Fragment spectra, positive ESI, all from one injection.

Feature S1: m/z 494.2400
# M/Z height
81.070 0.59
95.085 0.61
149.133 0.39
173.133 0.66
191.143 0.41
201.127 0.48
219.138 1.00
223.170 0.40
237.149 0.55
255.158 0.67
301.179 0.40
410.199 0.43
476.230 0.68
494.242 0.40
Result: Losses from the precursor: H2O to 476.230. Formula candidates: C25H36NO9+ (95% of fragment height); C22H40NO9S+ (100% of fragment height). Assuming C25H36NO9+: main product ions: 476.230 C25H34NO8+, 301.179 C19H25O3+, 255.158 C14H23O4+, 237.149 C14H21O3+, 223.170 C14H23O2+, 219.138 C14H19O2+, 201.127 C14H17O+, 191.143 C13H19O+, 173.133 C13H17+, 149.133 C11H17+, 95.085 C7H11+, 81.070 C6H9+. Retention 3.7 min.

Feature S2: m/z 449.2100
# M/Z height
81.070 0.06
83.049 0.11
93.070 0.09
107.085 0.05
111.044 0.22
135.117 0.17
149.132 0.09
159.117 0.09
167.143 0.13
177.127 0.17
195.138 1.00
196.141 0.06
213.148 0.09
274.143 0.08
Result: Formula candidates: C23H33N2O5S+ (96% of fragment height). If right, neutral C23H32N2O5S, [M+H]+. Assuming C23H33N2O5S+: fragment formulas: 274.143 C16H20NO3+, 213.148 C12H21O3+, 195.138 C12H19O2+, 177.127 C12H17O+, 167.143 C11H19O+, 159.117 C12H15+, 149.132 C11H17+, 135.117 C10H15+, 111.044 C6H7O2+, 107.085 C8H11+, 93.070 C7H9+, 83.049 C5H7O+, 81.070 C6H9+. Retention 3.7 min.

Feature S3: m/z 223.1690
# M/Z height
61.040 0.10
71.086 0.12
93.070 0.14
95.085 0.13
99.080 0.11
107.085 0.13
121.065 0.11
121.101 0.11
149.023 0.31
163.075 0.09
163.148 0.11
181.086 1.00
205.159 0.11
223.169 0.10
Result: Composition C14H23O2+; not identified further. Some main peaks are unassigned, so the spectrum may be mixed. Retention 3.7 min.

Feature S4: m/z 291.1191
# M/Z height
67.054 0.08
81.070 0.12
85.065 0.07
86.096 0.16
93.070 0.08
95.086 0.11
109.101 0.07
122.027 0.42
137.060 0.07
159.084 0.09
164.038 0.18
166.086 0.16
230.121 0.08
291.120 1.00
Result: Fragments with one fitting formula: 109.101 C8H13+, 95.086 C7H11+, 93.070 C7H9+, 86.096 C5H12N+, 85.065 C5H9O+, 81.070 C6H9+, 67.054 C5H7+. Often a marker: 86.096 (leucine or isoleucine immonium); isomers are possible. Retention 3.8 min.

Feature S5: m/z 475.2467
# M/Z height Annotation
60.081 0.16 C3H10N+
81.070 0.09 C6H9+
85.028 1.00 C4H5O2+
109.101 0.06 C8H13+
122.027 0.22 C3H8NO2S+
123.117 0.12 C9H15+
130.086 0.16 C6H12NO2+
144.102 0.11 C7H14NO2+
151.112 0.14 C10H15O+
164.038 0.15 C5H10NO3S+
169.122 0.14 C10H17O2+
253.143 0.34 C14H21O4+
298.200 0.05 C16H28NO4+
475.247 0.66 C22H39N2O7S+ precursor
Result: Ion C22H39N2O7S+, likely [M+H]+ of C22H38N2O7S; structure open. Retention 3.8 min.
Possible structures for C22H38N2O7S [M+H]+ (probability): CCCCCC=CC(CC(=O)OC(CC(=O)[O-])C[N+](C)(C)C)SCC(NC(C)=O)C(=O)O (in silico) (0.15); not listed (0.85)

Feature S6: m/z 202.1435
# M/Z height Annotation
114.128 1.00 C7H16N+
115.131 0.02
156.138 0.11 C9H18NO+
160.133 0.15 C8H18NO2+
Result: [M+H]+ of C10H19NO3, probably N-Acetylaminooctanoic acid, CCCCCCC(NC(C)=O)C(=O)O. Retention 3.8 min.
Possible structures for C10H19NO3 [M+H]+ (probability): N-Acetylaminooctanoic acid, CCCCCCC(NC(C)=O)C(=O)O (0.73); not listed (0.27)

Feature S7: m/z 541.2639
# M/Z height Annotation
149.132 0.21 C11H17+
225.164 0.10 C17H21+
243.174 0.11 C17H23O+
269.189 0.15 C19H25O+
271.205 0.10 C19H27O+
293.189 0.10 C21H25O+
299.200 0.16 C20H27O2+
311.200 0.31 C21H27O2+
317.210 0.09 C20H29O3+
329.211 0.89 C21H29O3+
330.214 0.09
347.222 1.00 C21H31O4+
348.225 0.10
365.232 0.11 C21H33O5+
Result: [M+H]+ of C27H40O11; a weak lead is CC12CCC(OC3OC(C(=O)O)C(O)C(O)C3O)CC1CCC1C2C(=O)CC2(C)C1CCC2(O)C(=O)CO or something close to it. Retention 3.8 min.
Possible structures for C27H40O11 [M+H]+ (probability): CC12CCC(OC3OC(C(=O)O)C(O)C(O)C3O)CC1CCC1C2C(=O)CC2(C)C1CCC2(O)C(=O)CO (0.33); CC12CCC(O)CC1CCC1C2C(=O)CC2(C)C1CCC2(O)C(=O)COC1OC(C(=O)O)C(O)C(O)C1O (0.23); not listed (0.44)

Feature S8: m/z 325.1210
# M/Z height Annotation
76.022 0.11 C2H6NS+
85.029 0.02
91.054 0.06 C7H7+
105.001 0.02
118.032 0.11 C4H8NOS+
119.085 0.03
122.027 1.00 C3H8NO2S+
146.027 0.09 C5H8NO2S+
158.084 0.02
164.038 0.45 C5H10NO3S+
223.971 0.03
237.002 0.07
265.980 0.07
279.012 0.04
Result: Tentative composition C15H21N2O4S+. Retention 3.8 min.

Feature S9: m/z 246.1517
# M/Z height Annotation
81.070 0.21 C6H9+
91.054 0.19 C7H7+
105.070 0.16 C8H9+
107.085 0.31 C8H11+
109.101 1.00 C8H13+
133.101 0.54 C10H13+
141.073 0.27 C8H13S+
149.096 0.20 C10H13O+
151.112 0.26 C10H15O+
163.003 0.47
185.133 0.15
201.095 0.25 C10H17O2S+
201.127 0.26
229.125 0.22 C12H21O2S+
Result: Ion C12H24NO2S+, likely [M+NH4]+ of C12H20O2S; structure open. Retention 3.8 min.

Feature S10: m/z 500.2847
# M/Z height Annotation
127.075 0.10 C7H11O2+
141.018 0.21 C6H5O4+
149.096 1.00 C10H13O+
150.099 0.24
171.117 0.10 C13H15+
213.164 0.11 C16H21+
245.153 0.54 C16H21O2+
246.157 0.23
253.195 0.49 C19H25+
263.164 0.12 C16H23O3+
271.205 0.84 C19H27O+
272.208 0.09
289.215 0.17 C19H29O2+
447.237 0.09 C25H35O7+
Result: Ion C25H42NO9+, likely [M+NH4]+ of C25H38O9; structure open. Likely class: Steroids and steroid derivatives. Retention 3.8 min.
Possible structures for C25H38O9 [M+NH4]+ (probability): 11-beta-hydroxyandrosterone-3-glucuronide, CC12CC(O)C3C(CCC4CC(OC5OC(C(=O)O)C(O)C(O)C5O)CCC43C)C1CCC2=O (0.33); CC12CC(O)C3C(CCC4CC(OC(=O)C(O)C(O)C(O)C(O)C=O)CCC43C)C1CCC2=O (0.04); CC12CCC3C(CCC4CC(OC5OC(C(=O)O)C(O)C(O)C5O)CC(O)C43C)C1CCC2=O (0.04); not listed (0.59)

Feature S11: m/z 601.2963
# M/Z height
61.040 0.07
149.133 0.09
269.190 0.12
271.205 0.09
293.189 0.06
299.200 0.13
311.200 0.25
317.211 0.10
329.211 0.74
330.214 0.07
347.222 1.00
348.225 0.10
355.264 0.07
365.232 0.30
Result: Fragments with one fitting formula: 149.133 C11H17+. Formula candidates: C28H45N2O12+ (100% of fragment height). Retention 3.8 min.

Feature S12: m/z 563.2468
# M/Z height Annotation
59.050 0.38 C3H7O+
85.028 0.44 C4H5O2+
87.044 0.16 C4H7O2+
89.060 0.53 C4H9O2+
103.075 0.33 C5H11O2+
119.085 0.10 C9H11+
133.086 0.31 C6H13O3+
199.021 0.31 C6H8NaO6+
277.143 0.78 C16H21O4+
278.145 0.56
279.153 0.16
386.292 0.26
387.214 1.00 C21H32NaO5+
563.245 0.17 C27H40NaO11+ precursor
Result: Ion C27H40NaO11+, likely [M+Na]+ of C27H40O11; structure open. This scan alone may not settle the call. Retention 3.9 min.
Possible structures for C27H40O11 [M+Na]+ (probability): Tetrahydroaldosterone-3-glucuronide, CC12CCC(OC3OC(C(=O)O)C(O)C(O)C3O)CC1CCC1C2C2CC3(C(O)O2)C(C(=O)CO)CCC13 (0.13); CC12CCC(O)CC1CCC1C2C(=O)CC2(C)C1CCC2(O)C(=O)COC1OC(C(=O)O)C(O)C(O)C1O (0.10); not listed (0.77)

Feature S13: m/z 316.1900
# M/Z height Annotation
81.070 0.53 C6H9+
93.070 0.47 C7H9+
95.085 0.48 C7H11+
107.086 0.45 C8H11+
109.101 0.43 C8H13+
122.027 0.96
130.050 1.00 C5H8NO3+
135.117 0.66 C10H15+
149.060 0.43 C9H9O2+
153.127 0.93 C10H17O+
164.038 0.31
175.149 0.34 C13H19+
203.143 0.33 C14H19O+
221.154 0.47 C14H21O2+
Result: Tentative composition C19H26NO3+. This spectrum alone may not be enough to confirm it. Retention 3.9 min.
Possible structures for C19H25NO3 [M+H]+ (probability): Aculene A, CCC1=CC(=O)C2(C)C1=CC=C(C)CC2OC(=O)C1CCCN1 (0.21); not listed (0.79)

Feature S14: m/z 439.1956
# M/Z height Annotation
81.070 0.03
109.065 0.02
114.066 0.03
127.075 0.08 C7H11O2+
137.096 0.07 C9H13O+
149.096 1.00 C10H13O+
150.099 0.04
201.127 0.04 C14H17O+
227.143 0.03
245.153 0.45 C16H21O2+
246.156 0.04
263.163 0.12 C16H23O3+
Result: Tentative composition C22H31O9+. Retention 3.9 min.

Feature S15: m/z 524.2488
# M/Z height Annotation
61.040 0.05
84.081 0.31 C5H10N+
97.065 0.10 C6H9O+
102.091 0.67 C5H12NO+
123.044 0.10 C7H7O2+
141.018 0.11 C6H5O4+
271.205 0.09 C19H27O+
295.206 0.07 C21H27O+
313.215 0.29 C21H29O2+
331.226 0.41 C21H31O3+
347.130 0.11
347.222 0.31 C21H31O4+
348.218 1.00 C20H30NO4+
349.222 0.08
Result: Tentative composition C26H38NO10+. This scan alone may not settle the call. Retention 3.9 min.

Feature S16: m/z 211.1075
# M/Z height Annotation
70.065 0.23 C4H8N+
81.070 0.01 C6H9+
86.060 0.14 C4H8NO+
93.070 0.01 C7H9+
95.085 0.01 C7H11+
98.060 0.06 C5H8NO+
114.055 0.07 C5H8NO2+
133.101 0.01
147.117 0.01
151.112 0.11
164.082 0.02
168.946 0.02
194.092 0.01
211.108 1.00 C10H15N2O3+ precursor
Result: [M+H]+ of C10H14N2O3; a weak lead is Cyclic-Pro-hyp, O=C1C2CC(O)CN2C(=O)C2CCCN12 or something close to it. Retention 3.9 min.
Possible structures for C10H14N2O3 [M+H]+ (probability): Cyclic-Pro-hyp, O=C1C2CC(O)CN2C(=O)C2CCCN12 (0.43); not listed (0.57)

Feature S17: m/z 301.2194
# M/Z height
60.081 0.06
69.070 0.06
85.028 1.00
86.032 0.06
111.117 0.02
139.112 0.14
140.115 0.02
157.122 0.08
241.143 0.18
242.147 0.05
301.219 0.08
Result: Fragments with one fitting formula: 157.122 C9H17O2+, 139.112 C9H15O+, 85.028 C4H5O2+, 69.070 C5H9+, 60.081 C3H10N+. Often a marker: 85.028 (the acylcarnitine marker); isomers are possible. Formula candidates: C17H33O2S+ (57% of fragment height). Retention 3.9 min.

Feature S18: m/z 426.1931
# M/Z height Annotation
126.022 0.11 C2H8NO3S+
141.070 0.17 C11H9+
149.096 0.09 C10H13O+
165.091 1.00 C10H13O2+
177.091 0.08 C11H13O2+
189.091 0.07 C12H13O2+
191.106 0.06 C12H15O2+
197.132 0.15 C15H17+
203.106 0.18 C13H15O2+
205.122 0.06 C13H17O2+
208.064 0.08 C7H14NO4S+
283.169 0.14 C19H23O2+
301.179 0.23 C19H25O3+
426.195 0.09 C21H32NO6S+ precursor
Result: Ion C21H32NO6S+, likely [M+H]+ of C21H31NO6S; structure open. Retention 3.9 min.

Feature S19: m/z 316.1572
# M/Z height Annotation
67.055 0.11 C5H7+
81.070 0.14 C6H9+
84.044 0.30 C4H6NO+
88.039 0.29 C3H6NO2+
93.070 0.31 C7H9+
95.085 0.13 C7H11+
107.085 0.28 C8H11+
122.027 0.17 C3H8NO2S+
130.050 1.00 C5H8NO3+
133.101 0.12 C10H13+
135.117 0.70 C10H15+
149.060 0.15 C9H9O2+
164.038 0.12 C5H10NO3S+
167.089 0.16 C10H15S+
Result: Tentative composition C15H26NO4S+. This spectrum alone may not be enough to confirm it. Retention 3.9 min.

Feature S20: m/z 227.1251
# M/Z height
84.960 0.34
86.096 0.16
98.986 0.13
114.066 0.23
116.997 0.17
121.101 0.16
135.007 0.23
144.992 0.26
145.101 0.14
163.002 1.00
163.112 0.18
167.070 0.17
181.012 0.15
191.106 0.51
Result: Fragments with one fitting formula: 114.066 C4H8N3O+, 86.096 C5H12N+. Often a marker: 86.096 (leucine or isoleucine immonium); isomers are possible. Retention 3.9 min.

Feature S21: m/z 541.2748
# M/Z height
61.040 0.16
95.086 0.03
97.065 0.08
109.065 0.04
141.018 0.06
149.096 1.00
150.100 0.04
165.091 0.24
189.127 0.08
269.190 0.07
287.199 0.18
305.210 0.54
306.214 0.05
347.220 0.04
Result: Fragments with one fitting formula: 149.096 C10H13O+, 97.065 C6H9O+. Formula candidates: C26H41N2O10+ (97% of fragment height). Retention 3.9 min.

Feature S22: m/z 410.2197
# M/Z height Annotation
61.011 0.13 C2H5S+
69.070 0.11 C5H9+
81.070 0.07 C6H9+
95.085 0.08 C7H11+
97.065 0.10 C6H9O+
107.085 0.08 C8H11+
135.117 0.49 C10H15+
153.127 0.71 C10H17O+
171.138 0.17 C10H19O2+
231.141 1.00 C12H23O2S+
326.178 0.13 C17H28NO3S+
374.199 0.15 C18H32NO5S+
392.210 0.38 C18H34NO6S+
410.220 0.13 C18H36NO7S+ precursor
Result: Ion C18H36NO7S+, likely [M+H]+ of C18H35NO7S; structure open. Retention 4.0 min.

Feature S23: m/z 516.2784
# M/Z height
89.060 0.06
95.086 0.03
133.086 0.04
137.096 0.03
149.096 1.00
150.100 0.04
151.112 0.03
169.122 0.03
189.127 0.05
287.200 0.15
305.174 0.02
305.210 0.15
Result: Formula candidates: C25H42NO10+ (93% of fragment height). If right, neutral C25H38O10, [M+NH4]+. Assuming C25H42NO10+: fragment formulas: 305.210 C19H29O3+, 287.200 C19H27O2+, 189.127 C13H17O+, 149.096 C10H13O+, 89.060 C4H9O2+. Retention 4.0 min.

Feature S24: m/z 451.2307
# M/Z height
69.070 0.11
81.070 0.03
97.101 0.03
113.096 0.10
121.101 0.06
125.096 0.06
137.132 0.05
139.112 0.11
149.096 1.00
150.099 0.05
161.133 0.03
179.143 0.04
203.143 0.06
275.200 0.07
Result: Fragments with one fitting formula: 149.096 C10H13O+, 139.112 C9H15O+, 137.132 C10H17+, 125.096 C8H13O+, 121.101 C9H13+, 113.096 C7H13O+, 69.070 C5H9+. Formula candidates: C24H35O8+ (93% of fragment height). Retention 4.0 min.

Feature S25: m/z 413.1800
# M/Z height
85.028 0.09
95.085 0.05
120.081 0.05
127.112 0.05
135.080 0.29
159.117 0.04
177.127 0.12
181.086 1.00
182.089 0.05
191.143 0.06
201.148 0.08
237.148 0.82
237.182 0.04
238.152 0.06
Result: Losses from the precursor: C6H8O6 to 237.148. Fragments with one fitting formula: 135.080 C9H11O+, 95.085 C7H11+, 85.028 C4H5O2+. Retention 4.0 min.

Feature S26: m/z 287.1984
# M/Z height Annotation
81.070 0.17 C6H9+
84.044 0.10
85.028 0.14 C4H5O2+
93.070 0.08 C7H9+
95.085 0.11 C7H11+
109.101 0.10 C8H13+
121.101 0.09 C9H13+
123.117 0.12 C9H15+
129.065 0.15
130.050 0.47
147.076 0.16
229.159 0.24 C16H21O+
269.190 0.19 C19H25O+
287.200 1.00 C19H27O2+ precursor
Result: Tentative composition C19H27O2+. Retention 4.0 min.

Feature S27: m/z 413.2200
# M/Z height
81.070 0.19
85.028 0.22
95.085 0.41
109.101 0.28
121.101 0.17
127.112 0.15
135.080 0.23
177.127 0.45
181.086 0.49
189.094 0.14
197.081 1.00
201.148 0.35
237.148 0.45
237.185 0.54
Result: Fragments with one fitting formula: 135.080 C9H11O+, 127.112 C8H15O+, 121.101 C9H13+, 109.101 C8H13+, 95.085 C7H11+, 85.028 C4H5O2+, 81.070 C6H9+. Retention 4.0 min.

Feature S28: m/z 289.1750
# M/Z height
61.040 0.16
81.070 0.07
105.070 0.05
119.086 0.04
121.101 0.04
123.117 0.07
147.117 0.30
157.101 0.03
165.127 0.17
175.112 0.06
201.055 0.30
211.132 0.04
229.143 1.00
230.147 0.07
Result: Fragments with one fitting formula: 147.117 C11H15+, 123.117 C9H15+, 81.070 C6H9+. Formula candidates: C13H25N2O5+ (86% of fragment height). Retention 4.0 min.

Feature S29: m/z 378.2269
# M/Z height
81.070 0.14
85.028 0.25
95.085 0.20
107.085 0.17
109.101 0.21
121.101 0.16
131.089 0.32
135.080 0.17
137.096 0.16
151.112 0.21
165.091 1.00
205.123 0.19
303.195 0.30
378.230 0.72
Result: Losses from the precursor: C2H5NO2 to 303.195. Fragments with one fitting formula: 151.112 C10H15O+, 137.096 C9H13O+, 121.101 C9H13+, 109.101 C8H13+, 107.085 C8H11+, 95.085 C7H11+, 85.028 C4H5O2+, 81.070 C6H9+. Retention 4.0 min.

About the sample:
Source: Homo sapiens
Acquired on: Q Exactive
Preparation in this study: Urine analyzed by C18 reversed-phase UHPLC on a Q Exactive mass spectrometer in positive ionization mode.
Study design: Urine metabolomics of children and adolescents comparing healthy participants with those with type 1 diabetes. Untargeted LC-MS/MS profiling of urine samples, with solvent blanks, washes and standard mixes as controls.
Material: urine
Clinical group: type 1 diabetes
Method: C18 RP-UHPLC positive mode, Q Exactive
Dataset: SEED Grants - - Urine
MassIVE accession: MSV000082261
